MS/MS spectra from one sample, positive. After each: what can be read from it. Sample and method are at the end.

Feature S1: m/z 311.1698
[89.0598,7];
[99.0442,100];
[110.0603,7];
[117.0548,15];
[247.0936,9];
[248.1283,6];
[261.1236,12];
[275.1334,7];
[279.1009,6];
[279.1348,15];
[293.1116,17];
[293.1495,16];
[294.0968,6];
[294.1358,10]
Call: Low-mass fragments fit 117.0548 C5H9O3+, 110.0603 C6H8NO+, 99.0442 C5H7O2+, 89.0598 C4H9O2+. Ranked ion formulas (unconfirmed): C13H27O8+ 0.19. Eluted at 205 s.

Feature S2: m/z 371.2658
[100.0758,6] [C5H10NO+];
[100.1122,14] [C6H14N+];
[111.0442,9] [C6H7O2+];
[128.0708,17] [C6H10NO2+];
[182.1542,23] [C11H20NO+];
[209.1652,9] [C12H21N2O+];
[210.1492,100] [C12H20NO2+];
[227.1758,23] [C12H23N2O2+];
[228.1598,6] [C12H22NO3+];
[244.2022,19] [C12H26N3O2+];
[336.2284,8] [C18H30N3O3+];
[337.2125,31];
[354.2394,34] [C18H32N3O4+];
[371.2660,22] [C18H35N4O4+ (precursor)]
Call: [M+H]+ of C18H34N4O4, probably N'-[6-[(6-amino-6-oxohexanoyl)amino]hexyl]hexanediamide, NC(=O)CCCCC(=O)NCCCCCCNC(=O)CCCCC(N)=O. Confidence 0.76. Eluted at 205 s.
Structure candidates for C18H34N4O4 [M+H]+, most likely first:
  N'-[6-[(6-amino-6-oxohexanoyl)amino]hexyl]hexanediamide, NC(=O)CCCCC(=O)NCCCCCCNC(=O)CCCCC(N)=O, p=76%
  something else, p=24%

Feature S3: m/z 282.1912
[87.0443,15] [C4H7O2+];
[89.0598,11] [C4H9O2+];
[99.0442,100] [C5H7O2+];
[117.0548,7] [C5H9O3+];
[121.0649,6] [C8H9O+];
[131.0705,14] [C6H11O3+];
[133.0861,10] [C6H13O3+];
[205.1075,44] [C9H17O5+];
[237.1337,76] [C10H21O6+];
[246.0766,6];
[250.1065,5];
[264.0878,21];
[264.1235,17];
[264.1949,6]
Call: Tentative composition C12H28NO6+. This scan alone may not settle the call. Confidence 0.79. Eluted at 205 s.

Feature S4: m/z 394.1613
[96.0445,68] [C5H6NO+];
[113.0712,28] [C5H9N2O+];
[125.0711,49] [C6H9N2O+];
[137.0711,58] [C7H9N2O+];
[138.0551,46] [C7H8NO2+];
[155.0817,100] [C7H11N2O2+];
[167.0817,85] [C8H11N2O2+];
[196.1084,39] [C9H14N3O2+];
[197.0927,84] [C9H13N2O3+];
[199.0963,21];
[238.1194,23] [C11H16N3O3+];
[256.1295,54] [C11H18N3O4+];
[376.1404,25];
[377.1290,15]
Call: Tentative composition C18H24N3O7+. Confidence 0.60. Eluted at 204 s.

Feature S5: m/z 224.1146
[140.0815,1];
[164.0705,1];
[164.1065,1];
[168.0770,1] [C7H10N3O2+];
[178.1592,2];
[192.1021,2];
[194.0673,2] [C7H8N5O2+];
[206.0812,2];
[206.1174,2];
[206.1538,1];
[208.0834,2] [C8H10N5O2+];
[209.0910,20] [C8H11N5O2+•];
[224.1142,100] [C9H14N5O2+ (precursor)]
Call: Ion C9H14N5O2+, likely [M+H]+ of C9H13N5O2; structure open. Confidence 0.73. Eluted at 205 s.

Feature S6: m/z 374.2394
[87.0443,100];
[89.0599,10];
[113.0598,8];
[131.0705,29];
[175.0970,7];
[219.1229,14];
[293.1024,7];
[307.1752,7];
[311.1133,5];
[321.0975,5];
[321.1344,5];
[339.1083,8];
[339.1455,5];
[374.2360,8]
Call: Low-mass fragments fit 131.0705 C6H11O3+, 113.0598 C6H9O2+, 89.0599 C4H9O2+, 87.0443 C4H7O2+. Eluted at 210 s.

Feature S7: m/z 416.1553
[275.0917,35] [C15H15O5+];
[289.1076,39] [C16H17O5+];
[307.1178,26] [C16H19O6+];
[317.1027,52] [C17H17O6+];
[317.1382,30];
[335.1128,73] [C17H19O7+];
[345.1032,26];
[345.1328,32];
[353.1238,44] [C17H21O8+];
[363.1075,76] [C18H19O8+];
[363.1455,50];
[381.1168,100];
[381.1638,34];
[399.1259,52]
Call: Ion C18H26NO10+, likely [M+NH4]+ of C18H22O10; structure open. Confidence 0.96. Eluted at 209 s.

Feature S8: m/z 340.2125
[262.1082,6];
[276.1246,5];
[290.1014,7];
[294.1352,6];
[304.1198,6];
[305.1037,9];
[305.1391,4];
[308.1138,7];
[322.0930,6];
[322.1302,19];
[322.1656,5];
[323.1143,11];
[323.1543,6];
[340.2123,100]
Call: Tentative composition C18H30NO5+. This scan alone may not settle the call. Eluted at 209 s.

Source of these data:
Source given for the study: environmental samples
MS platform: Q Exactive
Setting: coral reef, Moorea
Material: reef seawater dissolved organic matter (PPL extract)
Extract: solid-phase extraction (PPL)
Study: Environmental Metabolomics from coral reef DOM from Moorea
